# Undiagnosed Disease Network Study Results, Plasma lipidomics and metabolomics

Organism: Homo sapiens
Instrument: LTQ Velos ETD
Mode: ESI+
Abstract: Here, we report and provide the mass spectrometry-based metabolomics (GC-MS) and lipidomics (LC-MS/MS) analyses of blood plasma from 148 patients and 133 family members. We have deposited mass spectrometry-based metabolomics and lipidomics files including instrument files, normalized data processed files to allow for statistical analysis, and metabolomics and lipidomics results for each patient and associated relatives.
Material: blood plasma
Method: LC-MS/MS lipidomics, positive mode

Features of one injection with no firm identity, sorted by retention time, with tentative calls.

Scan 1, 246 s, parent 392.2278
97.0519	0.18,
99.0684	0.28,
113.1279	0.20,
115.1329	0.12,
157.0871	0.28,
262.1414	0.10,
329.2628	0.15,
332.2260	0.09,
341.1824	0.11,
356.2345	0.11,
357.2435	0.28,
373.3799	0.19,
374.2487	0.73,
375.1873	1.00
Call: Best ion formula, uncertain: C18H34NO8+. This scan alone may not settle the call.

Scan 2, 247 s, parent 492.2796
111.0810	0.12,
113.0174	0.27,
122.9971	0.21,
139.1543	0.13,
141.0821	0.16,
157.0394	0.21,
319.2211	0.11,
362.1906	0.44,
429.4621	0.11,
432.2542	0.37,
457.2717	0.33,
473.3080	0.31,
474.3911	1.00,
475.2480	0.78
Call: Ion formula C23H42NO10+; adduct and structure open. This scan alone may not settle the call.

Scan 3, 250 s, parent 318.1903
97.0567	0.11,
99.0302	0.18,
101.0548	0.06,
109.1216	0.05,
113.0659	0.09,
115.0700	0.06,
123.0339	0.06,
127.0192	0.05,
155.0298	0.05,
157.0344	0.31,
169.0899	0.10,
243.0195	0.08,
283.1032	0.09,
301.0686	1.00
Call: Ion formula C15H28NO6+; adduct and structure open. This scan alone may not settle the call. Some main peaks are unassigned, so the spectrum may be mixed.

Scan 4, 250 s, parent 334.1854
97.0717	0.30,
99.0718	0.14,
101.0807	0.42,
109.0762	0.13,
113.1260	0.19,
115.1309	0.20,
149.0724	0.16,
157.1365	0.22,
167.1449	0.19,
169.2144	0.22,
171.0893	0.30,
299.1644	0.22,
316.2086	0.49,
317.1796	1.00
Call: Ion formula C15H28NO7+; adduct and structure open. This scan alone may not settle the call. Some main peaks are unassigned, so the spectrum may be mixed.

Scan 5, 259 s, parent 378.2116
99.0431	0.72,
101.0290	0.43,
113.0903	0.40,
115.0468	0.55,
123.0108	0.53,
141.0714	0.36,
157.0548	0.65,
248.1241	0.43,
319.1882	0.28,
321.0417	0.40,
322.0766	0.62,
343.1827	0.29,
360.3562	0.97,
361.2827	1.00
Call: Unassigned.

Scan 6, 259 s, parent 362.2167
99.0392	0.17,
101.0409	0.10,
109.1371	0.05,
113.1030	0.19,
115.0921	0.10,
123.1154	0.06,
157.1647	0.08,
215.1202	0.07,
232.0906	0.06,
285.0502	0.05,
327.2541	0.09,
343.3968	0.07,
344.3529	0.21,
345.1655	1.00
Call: Ion formula C17H32NO7+; adduct and structure open. This scan alone may not settle the call. Some main peaks are unassigned, so the spectrum may be mixed.

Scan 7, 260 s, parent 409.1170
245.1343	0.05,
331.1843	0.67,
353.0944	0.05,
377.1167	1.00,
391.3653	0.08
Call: Likely metal adduct ion. This scan alone may not settle the call. Estimated probability 0.79.

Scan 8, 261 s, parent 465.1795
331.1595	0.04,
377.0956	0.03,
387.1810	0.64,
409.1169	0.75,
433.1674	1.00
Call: Mass differences fit C4H8 to 409.1169. Candidate ion formulas, none certain: C29H25N2O4+ (78% of fragment height).

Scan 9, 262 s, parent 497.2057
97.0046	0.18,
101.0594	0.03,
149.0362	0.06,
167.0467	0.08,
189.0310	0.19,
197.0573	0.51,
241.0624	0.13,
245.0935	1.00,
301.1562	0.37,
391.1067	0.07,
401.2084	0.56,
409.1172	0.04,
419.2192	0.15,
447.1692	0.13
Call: Best ion formula, uncertain: C21H39O9P2+. Estimated probability 0.51.
Fragment ions: 97.0046 = CH6O3P+ | 149.0362 = C5H10O3P+ | 167.0467 = C5H12O4P+ | 189.0310 = C7H10O4P+ | 197.0573 = C6H14O5P+ | 241.0624 = C11H14O4P+ | 245.0935 = C11H18O4P+ | 301.1562 = C15H26O4P+ loss of C6H13O5P | 401.2084 = C20H34O6P+ loss of CH5O3P | 447.1692 = C20H33O7P2+ loss of CH6O2

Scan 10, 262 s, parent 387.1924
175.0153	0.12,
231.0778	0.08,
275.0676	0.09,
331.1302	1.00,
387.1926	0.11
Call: Mass differences fit C4H8 to 331.1302. Candidate ion formulas, none certain: C19H32O6P+ (100% of fragment height); C24H28NaO3+ (100% of fragment height). The first would be C19H31O6P as [M+H]+. If C19H32O6P+: assigned ions: 331.1302 C15H24O6P+, 275.0676 C11H16O6P+, 231.0778 C10H16O4P+, 175.0153 C6H8O4P+.

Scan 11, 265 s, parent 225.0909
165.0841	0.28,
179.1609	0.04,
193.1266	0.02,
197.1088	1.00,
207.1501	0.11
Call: Ion formula C15H13O2+; adduct and structure open. This scan alone may not settle the call. Some main peaks are unassigned, so the spectrum may be mixed.

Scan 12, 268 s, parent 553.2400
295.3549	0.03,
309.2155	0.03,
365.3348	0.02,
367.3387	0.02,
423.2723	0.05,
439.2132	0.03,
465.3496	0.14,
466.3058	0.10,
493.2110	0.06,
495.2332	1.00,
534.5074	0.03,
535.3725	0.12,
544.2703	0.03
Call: Best ion formula, uncertain: C29H38NaO9+. Estimated probability 0.62.
Fragment ions: 495.2332 = C27H36NaO7+ loss of C2H2O2

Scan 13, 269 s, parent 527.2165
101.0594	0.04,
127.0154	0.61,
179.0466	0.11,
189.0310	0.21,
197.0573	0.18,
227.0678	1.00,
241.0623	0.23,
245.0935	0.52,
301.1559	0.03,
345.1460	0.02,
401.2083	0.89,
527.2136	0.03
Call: C22H41O10P2+; most likely C22H40O10P2 as [M+H]+. No structure assigned. Estimated probability 0.81.
Structure candidates for C22H40O10P2 [M+H]+, most likely first: COP(=O)(OC)OCC(CO)(CO)COP(=O)(OC)Oc1ccc(C(C)(C)C)cc1C(C)(C)C (in silico) 0.14 | not listed 0.86
Fragment ions: 127.0154 = C2H8O4P+ | 179.0466 = C6H12O4P+ | 189.0310 = C7H10O4P+ | 197.0573 = C6H14O5P+ | 227.0678 = C7H16O6P+ | 241.0623 = C11H14O4P+ | 245.0935 = C11H18O4P+ | 401.2083 = C20H34O6P+ loss of C2H7O4P | 527.2136 = precursor

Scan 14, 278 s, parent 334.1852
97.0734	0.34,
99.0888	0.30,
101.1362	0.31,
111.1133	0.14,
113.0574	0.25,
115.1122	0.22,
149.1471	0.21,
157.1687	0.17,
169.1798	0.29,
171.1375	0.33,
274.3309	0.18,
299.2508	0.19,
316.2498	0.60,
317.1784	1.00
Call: Ion formula C15H28NO7+; adduct and structure open. This scan alone may not settle the call. Some main peaks are unassigned, so the spectrum may be mixed.

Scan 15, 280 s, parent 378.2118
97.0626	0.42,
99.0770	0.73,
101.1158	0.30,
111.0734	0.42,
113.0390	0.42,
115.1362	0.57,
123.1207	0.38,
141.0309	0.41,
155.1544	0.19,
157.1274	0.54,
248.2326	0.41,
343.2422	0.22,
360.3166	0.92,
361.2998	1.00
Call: Small ions: 155.1544 C9H19N2+, 113.0390 C9H5+.

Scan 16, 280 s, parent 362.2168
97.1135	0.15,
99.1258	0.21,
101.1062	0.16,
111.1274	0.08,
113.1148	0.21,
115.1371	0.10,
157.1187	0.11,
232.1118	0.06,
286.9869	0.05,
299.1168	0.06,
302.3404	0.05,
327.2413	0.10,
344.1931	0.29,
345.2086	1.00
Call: Ion formula C17H32NO7+; adduct and structure open. This scan alone may not settle the call. Some main peaks are unassigned, so the spectrum may be mixed.

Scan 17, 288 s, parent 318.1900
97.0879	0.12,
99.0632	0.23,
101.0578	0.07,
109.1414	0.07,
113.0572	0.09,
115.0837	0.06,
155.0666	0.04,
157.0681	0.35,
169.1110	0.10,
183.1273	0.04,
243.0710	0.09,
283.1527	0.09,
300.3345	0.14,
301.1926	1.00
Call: Ion formula C15H28NO6+; adduct and structure open. This scan alone may not settle the call. Some main peaks are unassigned, so the spectrum may be mixed.

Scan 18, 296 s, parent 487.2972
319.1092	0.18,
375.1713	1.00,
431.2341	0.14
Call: Tentatively CC(C)(C)c1cc2c(c(C(C)(C)C)c1)OP(=O)(O)Oc1c(cc(C(C)(C)C)cc1C(C)(C)C)C2 (C29H43O4P, [M+H]+). Likely class: Organic phosphoric acids and derivatives. Estimated probability 0.53.
Structure candidates for C29H43O4P [M+H]+, most likely first: CC(C)(C)c1cc2c(c(C(C)(C)C)c1)OP(=O)(O)Oc1c(cc(C(C)(C)C)cc1C(C)(C)C)C2 0.53 | CC(C)(C)c1ccc2c(C(C)(C)C)c1Cc1c(C(C)(C)C)ccc(c1C(C)(C)C)OP(=O)(O)O2 0.04 | COP1(=O)Oc2c(cc(C(C)(C)C)cc2C(C)(C)C)-c2cc(C(C)(C)C)cc(C(C)(C)C)c2O1 0.04 | CC(C)(C)c1cc2c(c(C(C)(C)C)c1)Cc1c(cc(C(C)(C)C)cc1C(C)(C)C)OP(=O)(O)O2 0.04 | not listed 0.35
Fragment ions: 319.1092 = C17H20O4P+ loss of C12H24 | 375.1713 = C21H28O4P+ loss of C8H16 | 431.2341 = C25H36O4P+ loss of C4H8

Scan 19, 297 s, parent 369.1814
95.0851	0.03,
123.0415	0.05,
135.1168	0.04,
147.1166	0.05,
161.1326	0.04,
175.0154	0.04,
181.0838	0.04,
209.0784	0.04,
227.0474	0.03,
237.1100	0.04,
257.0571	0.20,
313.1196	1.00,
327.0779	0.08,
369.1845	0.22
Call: Best ion formula, uncertain: C21H25N2O4+. This scan alone may not settle the call.

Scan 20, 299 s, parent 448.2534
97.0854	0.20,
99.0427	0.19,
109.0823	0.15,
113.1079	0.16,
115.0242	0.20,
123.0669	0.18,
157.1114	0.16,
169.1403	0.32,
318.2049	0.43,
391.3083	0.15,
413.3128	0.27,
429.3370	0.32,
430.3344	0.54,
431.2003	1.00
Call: Small ions: 113.1079 C6H13N2+.

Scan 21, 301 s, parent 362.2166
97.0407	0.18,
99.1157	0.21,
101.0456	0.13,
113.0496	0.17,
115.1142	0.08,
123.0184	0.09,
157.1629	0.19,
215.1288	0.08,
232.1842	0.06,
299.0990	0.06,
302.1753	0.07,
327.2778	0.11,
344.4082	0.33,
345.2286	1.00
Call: Ion formula C17H32NO7+; adduct and structure open. This scan alone may not settle the call. Some main peaks are unassigned, so the spectrum may be mixed.

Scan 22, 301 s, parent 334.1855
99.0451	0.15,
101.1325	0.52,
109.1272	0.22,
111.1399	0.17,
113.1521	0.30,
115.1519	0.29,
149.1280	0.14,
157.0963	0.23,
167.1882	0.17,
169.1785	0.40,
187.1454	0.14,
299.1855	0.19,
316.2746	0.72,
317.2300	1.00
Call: Ion formula C15H28NO7+; adduct and structure open. This scan alone may not settle the call. Some main peaks are unassigned, so the spectrum may be mixed.

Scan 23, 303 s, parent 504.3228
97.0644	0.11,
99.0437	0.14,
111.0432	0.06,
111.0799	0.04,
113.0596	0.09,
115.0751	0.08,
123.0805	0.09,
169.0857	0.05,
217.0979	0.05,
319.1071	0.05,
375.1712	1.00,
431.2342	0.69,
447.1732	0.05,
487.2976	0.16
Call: Best ion formula, uncertain: C29H47NO4P+. Estimated probability 0.59.
Structure candidates for C29H43O4P [M+NH4]+, most likely first: CC(C)(C)c1cc2c(c(C(C)(C)C)c1)OP(=O)(O)Oc1c(cc(C(C)(C)C)cc1C(C)(C)C)C2 0.47 | not listed 0.53
Fragment ions: 97.0644 = C6H9O+ | 111.0799 = C7H11O+ | 123.0805 = C8H11O+ | 217.0979 = C10H18O3P+ | 375.1712 = C21H28O4P+ loss of C8H19N | 431.2342 = C25H36O4P+ loss of C4H11N | 487.2976 = C29H44O4P+ loss of NH3

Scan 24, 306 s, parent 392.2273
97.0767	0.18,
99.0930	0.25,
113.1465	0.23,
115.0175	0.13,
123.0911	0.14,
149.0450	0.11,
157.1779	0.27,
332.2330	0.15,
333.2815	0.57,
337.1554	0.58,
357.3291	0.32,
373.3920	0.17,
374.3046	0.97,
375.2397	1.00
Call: Best ion formula, uncertain: C18H34NO8+. This scan alone may not settle the call. Some main peaks are unassigned, so the spectrum may be mixed.

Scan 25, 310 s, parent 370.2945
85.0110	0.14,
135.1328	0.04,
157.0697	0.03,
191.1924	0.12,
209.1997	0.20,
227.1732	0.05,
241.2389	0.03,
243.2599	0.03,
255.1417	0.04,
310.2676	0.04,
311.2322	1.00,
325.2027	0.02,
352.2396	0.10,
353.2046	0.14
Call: Best ion formula, uncertain: C21H40NO4+. This scan alone may not settle the call.

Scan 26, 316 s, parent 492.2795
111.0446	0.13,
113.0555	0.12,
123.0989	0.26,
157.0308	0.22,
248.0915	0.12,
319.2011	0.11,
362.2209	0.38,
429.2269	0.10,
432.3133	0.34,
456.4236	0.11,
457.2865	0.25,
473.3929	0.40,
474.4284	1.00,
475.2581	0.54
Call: Ion formula C23H42NO10+; adduct and structure open. This scan alone may not settle the call.

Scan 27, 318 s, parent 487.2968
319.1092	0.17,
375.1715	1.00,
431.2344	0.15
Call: Tentatively CC(C)(C)c1cc2c(c(C(C)(C)C)c1)OP(=O)(O)Oc1c(cc(C(C)(C)C)cc1C(C)(C)C)C2 (C29H43O4P, [M+H]+). Likely class: Organic phosphoric acids and derivatives. Estimated probability 0.54.
Structure candidates for C29H43O4P [M+H]+, most likely first: CC(C)(C)c1cc2c(c(C(C)(C)C)c1)OP(=O)(O)Oc1c(cc(C(C)(C)C)cc1C(C)(C)C)C2 0.54 | CC(C)(C)c1ccc2c(C(C)(C)C)c1Cc1c(C(C)(C)C)ccc(c1C(C)(C)C)OP(=O)(O)O2 0.04 | COP1(=O)Oc2c(cc(C(C)(C)C)cc2C(C)(C)C)-c2cc(C(C)(C)C)cc(C(C)(C)C)c2O1 0.04 | CC(C)(C)c1cc2c(c(C(C)(C)C)c1)Cc1c(cc(C(C)(C)C)cc1C(C)(C)C)OP(=O)(O)O2 0.04 | not listed 0.34
Fragment ions: 319.1092 = C17H20O4P+ loss of C12H24 | 375.1715 = C21H28O4P+ loss of C8H16 | 431.2344 = C25H36O4P+ loss of C4H8

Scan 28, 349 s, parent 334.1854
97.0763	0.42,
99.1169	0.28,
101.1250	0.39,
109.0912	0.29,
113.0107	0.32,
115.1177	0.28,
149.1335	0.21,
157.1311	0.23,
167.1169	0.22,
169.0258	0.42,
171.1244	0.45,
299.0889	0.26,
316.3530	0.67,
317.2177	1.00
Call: Best ion formula, uncertain: C15H28NO7+. This scan alone may not settle the call. Some main peaks are unassigned, so the spectrum may be mixed.

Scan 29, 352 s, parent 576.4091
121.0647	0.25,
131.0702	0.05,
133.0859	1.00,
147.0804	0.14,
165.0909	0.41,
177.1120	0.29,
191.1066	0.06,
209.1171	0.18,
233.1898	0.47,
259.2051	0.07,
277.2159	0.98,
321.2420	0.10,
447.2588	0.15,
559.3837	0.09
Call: Tentatively Anapoe-X-114, CC(C)(C)CC(C)(C)c1ccc(OCCOCCOCCOCCOCCOCCOCCOCCO)cc1 (C30H54O9, [M+NH4]+). Estimated probability 0.61.
Structure candidates for C30H54O9 [M+NH4]+, most likely first: Anapoe-X-114, CC(C)(C)CC(C)(C)c1ccc(OCCOCCOCCOCCOCCOCCOCCOCCO)cc1 0.61 | not listed 0.39
Fragment ions: 121.0647 = C8H9O+ | 131.0702 = C6H11O3+ | 133.0859 = C6H13O3+ | 147.0804 = C10H11O+ | 165.0909 = C10H13O2+ | 177.1120 = C8H17O4+ | 191.1066 = C12H15O2+ | 209.1171 = C12H17O3+ | 233.1898 = C16H25O+ | 259.2051 = C18H27O+ | 277.2159 = C18H29O2+ | 447.2588 = C22H39O9+ loss of C8H19N | 559.3837 = C30H55O9+ loss of NH3
